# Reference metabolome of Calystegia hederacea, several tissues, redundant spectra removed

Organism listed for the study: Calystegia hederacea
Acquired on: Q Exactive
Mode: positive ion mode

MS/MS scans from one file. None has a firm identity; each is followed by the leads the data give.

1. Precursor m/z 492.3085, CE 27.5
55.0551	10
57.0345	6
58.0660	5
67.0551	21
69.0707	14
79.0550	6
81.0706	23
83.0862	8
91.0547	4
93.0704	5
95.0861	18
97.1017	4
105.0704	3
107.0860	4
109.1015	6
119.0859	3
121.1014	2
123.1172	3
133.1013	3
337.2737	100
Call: Tentative composition C24H47NO7P+. Likely class: Glycerophospholipids. Confidence 0.82.
Assigned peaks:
337.2737 C21H37O3+
109.1015 C8H13+
95.0861 C7H11+
93.0704 C7H9+
83.0862 C6H11+
81.0706 C6H9+
79.0550 C6H7+
69.0707 C5H9+
67.0551 C5H7+
58.0660 C3H8N+
57.0345 C3H5O+
55.0551 C4H7+

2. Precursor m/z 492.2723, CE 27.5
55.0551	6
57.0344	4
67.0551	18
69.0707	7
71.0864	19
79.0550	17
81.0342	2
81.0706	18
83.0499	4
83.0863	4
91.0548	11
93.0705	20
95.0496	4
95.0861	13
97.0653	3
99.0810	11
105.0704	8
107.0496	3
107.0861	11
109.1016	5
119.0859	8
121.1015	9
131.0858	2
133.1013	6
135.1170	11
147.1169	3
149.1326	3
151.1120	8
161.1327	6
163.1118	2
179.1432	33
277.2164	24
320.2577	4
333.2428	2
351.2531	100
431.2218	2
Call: Tentative composition C23H43NO8P+. Likely class: Glycerophospholipids. Confidence 0.78.
Assigned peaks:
351.2531 C21H35O4+
277.2164 C18H29O2+
179.1432 C12H19O+
161.1327 C12H17+
151.1120 C10H15O+
135.1170 C10H15+
133.1013 C10H13+
121.1015 C9H13+
119.0859 C9H11+
109.1016 C8H13+
107.0861 C8H11+
105.0704 C8H9+
99.0810 C6H11O+
95.0861 C7H11+
93.0705 C7H9+
91.0548 C7H7+
81.0706 C6H9+
79.0550 C6H7+
71.0864 C5H11+
69.0707 C5H9+
67.0551 C5H7+
55.0551 C4H7+

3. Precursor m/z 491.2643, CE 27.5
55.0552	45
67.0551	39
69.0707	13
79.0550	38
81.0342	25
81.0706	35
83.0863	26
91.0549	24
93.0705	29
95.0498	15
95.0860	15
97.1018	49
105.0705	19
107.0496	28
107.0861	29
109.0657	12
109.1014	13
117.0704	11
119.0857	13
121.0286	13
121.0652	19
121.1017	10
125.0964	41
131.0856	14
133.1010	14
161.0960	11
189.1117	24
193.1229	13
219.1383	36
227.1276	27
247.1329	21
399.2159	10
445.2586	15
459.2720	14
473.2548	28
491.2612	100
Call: Losses from the precursor: H2O to 473.2548, CH2O2 to 445.2586. By mass alone: 133.1010 C10H13+, 131.0856 C10H11+, 125.0964 C8H13O+, 121.1017 C9H13+, 121.0652 C8H9O+, 119.0857 C9H11+, 117.0704 C9H9+, 109.1014 C8H13+, 109.0657 C7H9O+, 107.0861 C8H11+, 107.0496 C7H7O+, 105.0705 C8H9+, 97.1018 C7H13+, 95.0860 C7H11+, 95.0498 C6H7O+, 93.0705 C7H9+, 91.0549 C7H7+, 83.0863 C6H11+, 81.0706 C6H9+, 81.0342 C5H5O+. No formula scored well. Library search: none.

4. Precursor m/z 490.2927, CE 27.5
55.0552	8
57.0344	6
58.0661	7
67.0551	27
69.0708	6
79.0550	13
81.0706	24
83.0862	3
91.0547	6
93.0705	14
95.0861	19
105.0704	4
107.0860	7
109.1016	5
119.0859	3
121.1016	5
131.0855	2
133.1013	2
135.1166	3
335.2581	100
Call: Tentative composition C24H45NO7P+. Likely class: Glycerophospholipids. Confidence 0.87.
Assigned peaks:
335.2581 C21H35O3+
121.1016 C9H13+
109.1016 C8H13+
107.0860 C8H11+
95.0861 C7H11+
93.0705 C7H9+
91.0547 C7H7+
81.0706 C6H9+
79.0550 C6H7+
69.0708 C5H9+
67.0551 C5H7+
58.0661 C3H8N+
57.0344 C3H5O+
55.0552 C4H7+

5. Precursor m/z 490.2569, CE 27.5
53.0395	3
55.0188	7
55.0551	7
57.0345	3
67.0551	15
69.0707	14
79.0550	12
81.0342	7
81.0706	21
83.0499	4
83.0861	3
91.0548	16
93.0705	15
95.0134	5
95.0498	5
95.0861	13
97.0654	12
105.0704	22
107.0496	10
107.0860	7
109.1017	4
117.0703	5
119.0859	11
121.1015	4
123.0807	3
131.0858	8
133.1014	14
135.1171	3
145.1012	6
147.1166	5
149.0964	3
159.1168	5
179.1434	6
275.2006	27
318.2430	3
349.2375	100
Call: Tentative composition C23H41NO8P+. Likely class: Glycerophospholipids. Confidence 0.81.
Assigned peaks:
349.2375 C21H33O4+
275.2006 C18H27O2+
179.1434 C12H19O+
159.1168 C12H15+
147.1166 C11H15+
145.1012 C11H13+
133.1014 C10H13+
131.0858 C10H11+
121.1015 C9H13+
119.0859 C9H11+
117.0703 C9H9+
107.0860 C8H11+
107.0496 C7H7O+
105.0704 C8H9+
97.0654 C6H9O+
95.0861 C7H11+
95.0498 C6H7O+
95.0134 C5H3O2+
93.0705 C7H9+
91.0548 C7H7+
83.0499 C5H7O+
81.0706 C6H9+
81.0342 C5H5O+
79.0550 C6H7+
69.0707 C5H9+
67.0551 C5H7+
55.0551 C4H7+
55.0188 C3H3O+

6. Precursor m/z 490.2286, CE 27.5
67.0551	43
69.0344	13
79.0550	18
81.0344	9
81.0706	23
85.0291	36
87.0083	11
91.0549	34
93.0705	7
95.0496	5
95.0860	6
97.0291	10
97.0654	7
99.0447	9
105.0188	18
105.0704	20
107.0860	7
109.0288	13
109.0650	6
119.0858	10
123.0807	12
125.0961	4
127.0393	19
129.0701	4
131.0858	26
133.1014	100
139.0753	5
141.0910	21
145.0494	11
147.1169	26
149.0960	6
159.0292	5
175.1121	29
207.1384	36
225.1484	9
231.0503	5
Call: Tentative composition C22H36NO11+. Confidence 0.61.
Assigned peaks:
231.0503 C9H11O7+
225.1484 C13H21O3+
207.1384 C13H19O2+
175.1121 C12H15O+
159.0292 C6H7O5+
149.0960 C10H13O+
147.1169 C11H15+
145.0494 C6H9O4+
141.0910 C8H13O2+
139.0753 C8H11O2+
133.1014 C10H13+
131.0858 C10H11+
129.0701 C10H9+
127.0393 C6H7O3+
125.0961 C8H13O+
123.0807 C8H11O+
119.0858 C9H11+
109.0650 C7H9O+
109.0288 C6H5O2+
107.0860 C8H11+
105.0704 C8H9+
105.0188 C3H5O4+
99.0447 C5H7O2+
97.0654 C6H9O+
97.0291 C5H5O2+
95.0860 C7H11+
95.0496 C6H7O+
93.0705 C7H9+
91.0549 C7H7+
87.0083 C3H3O3+
85.0291 C4H5O2+
81.0706 C6H9+
81.0344 C5H5O+
79.0550 C6H7+
69.0344 C4H5O+
67.0551 C5H7+

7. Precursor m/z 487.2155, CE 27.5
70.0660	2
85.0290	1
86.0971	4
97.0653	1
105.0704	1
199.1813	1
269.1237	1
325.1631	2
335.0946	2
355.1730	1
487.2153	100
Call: Losses from the precursor: C5H8O4 to 355.1730, C6H10O5 to 325.1631. By mass alone: 105.0704 C8H9+, 97.0653 C6H9O+, 86.0971 C5H12N+, 85.0290 C4H5O2+. No formula scored well. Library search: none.

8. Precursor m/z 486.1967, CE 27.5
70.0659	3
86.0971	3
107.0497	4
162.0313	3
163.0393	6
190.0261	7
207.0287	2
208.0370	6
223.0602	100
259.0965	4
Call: Tentative composition C22H32NO11+. Confidence 0.80.
Assigned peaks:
259.0965 C15H15O4+
223.0602 C11H11O5+
163.0393 C9H7O3+

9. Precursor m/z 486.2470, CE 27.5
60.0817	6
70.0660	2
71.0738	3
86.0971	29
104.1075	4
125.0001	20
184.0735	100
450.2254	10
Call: By mass alone: 86.0971 C5H12N+. Formula candidates: C20H41NO10P+ 0.31. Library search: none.

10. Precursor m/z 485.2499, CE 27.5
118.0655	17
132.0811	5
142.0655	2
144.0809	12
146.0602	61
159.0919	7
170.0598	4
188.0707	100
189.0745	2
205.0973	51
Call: Formula candidates: C23H37N2O9+ 0.56. Assuming C23H37N2O9+: main product ions: 205.0973 C11H13N2O2+, 188.0707 C11H10NO2+, 159.0919 C10H11N2+, 146.0602 C9H8NO+, 144.0809 C10H10N+, 132.0811 C9H10N+, 118.0655 C8H8N+. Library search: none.

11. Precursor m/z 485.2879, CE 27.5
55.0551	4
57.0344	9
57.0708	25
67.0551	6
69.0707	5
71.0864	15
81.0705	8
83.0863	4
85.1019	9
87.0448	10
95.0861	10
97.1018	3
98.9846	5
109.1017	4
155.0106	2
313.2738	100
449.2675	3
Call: Tentatively the lipid LPG 16:0 (C22H45O9P, [M+H]+). Confidence 0.67.
Assigned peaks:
313.2738 C19H37O3+
109.1017 C8H13+
98.9846 H4O4P+
95.0861 C7H11+
87.0448 C4H7O2+
85.1019 C6H13+
83.0863 C6H11+
81.0705 C6H9+
71.0864 C5H11+
69.0707 C5H9+
67.0551 C5H7+
57.0708 C4H9+
57.0344 C3H5O+
55.0551 C4H7+

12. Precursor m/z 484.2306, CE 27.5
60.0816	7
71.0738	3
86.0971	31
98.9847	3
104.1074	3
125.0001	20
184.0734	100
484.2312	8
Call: Likely formula C20H38NO10P ([M+H]+, ion C20H39NO10P+). Likely class: Glycerophospholipids. Confidence 0.96.
Chance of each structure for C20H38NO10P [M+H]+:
CCCCCC(=O)OCC(COP(=O)([O-])OCC[N+](C)(C)C)OC(=O)CCCCC(=O)O (in silico): 0.04
CCCCCCC(=O)OCC(COP(=O)([O-])OCC[N+](C)(C)C)OC(=O)CCCC(=O)O (in silico): 0.04
CCCCCC(=O)OC(COC(=O)CCCCC(=O)O)COP(=O)([O-])OCC[N+](C)(C)C (in silico): 0.03
other: 0.89
Assigned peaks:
484.2312 precursor
184.0734 C5H15NO4P+
125.0001 C2H6O4P+
86.0971 C5H12N+
60.0816 C3H10N+

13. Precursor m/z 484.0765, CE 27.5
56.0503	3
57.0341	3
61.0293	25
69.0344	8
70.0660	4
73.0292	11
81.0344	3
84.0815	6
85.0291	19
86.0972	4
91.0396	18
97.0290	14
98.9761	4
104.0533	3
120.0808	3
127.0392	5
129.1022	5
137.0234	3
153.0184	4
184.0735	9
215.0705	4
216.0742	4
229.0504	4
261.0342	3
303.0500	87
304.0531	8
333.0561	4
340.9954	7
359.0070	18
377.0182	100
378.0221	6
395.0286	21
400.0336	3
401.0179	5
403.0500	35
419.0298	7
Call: By mass alone: 97.0290 C5H5O2+, 91.0396 C3H7O3+, 85.0291 C4H5O2+, 84.0815 C5H10N+. No formula scored well. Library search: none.

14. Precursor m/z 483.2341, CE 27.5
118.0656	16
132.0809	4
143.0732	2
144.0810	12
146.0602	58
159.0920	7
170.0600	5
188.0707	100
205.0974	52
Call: Formula candidates: C23H35N2O9+ 0.71. Assuming C23H35N2O9+: assigned ions: 205.0974 C11H13N2O2+, 188.0707 C11H10NO2+, 170.0600 C11H8NO+, 159.0920 C10H11N2+, 146.0602 C9H8NO+, 144.0810 C10H10N+, 132.0809 C9H10N+, 118.0656 C8H8N+. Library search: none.

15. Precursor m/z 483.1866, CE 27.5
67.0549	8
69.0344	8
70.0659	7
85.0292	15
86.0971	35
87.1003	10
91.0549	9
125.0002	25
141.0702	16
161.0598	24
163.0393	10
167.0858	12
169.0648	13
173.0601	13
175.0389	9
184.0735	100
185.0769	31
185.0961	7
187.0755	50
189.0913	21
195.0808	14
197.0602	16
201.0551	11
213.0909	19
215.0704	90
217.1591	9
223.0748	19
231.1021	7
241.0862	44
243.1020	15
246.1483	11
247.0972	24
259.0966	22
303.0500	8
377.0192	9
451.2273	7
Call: By mass alone: 141.0702 C11H9+, 91.0549 C7H7+, 86.0971 C5H12N+, 85.0292 C4H5O2+, 67.0549 C5H7+. No formula scored well. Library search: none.
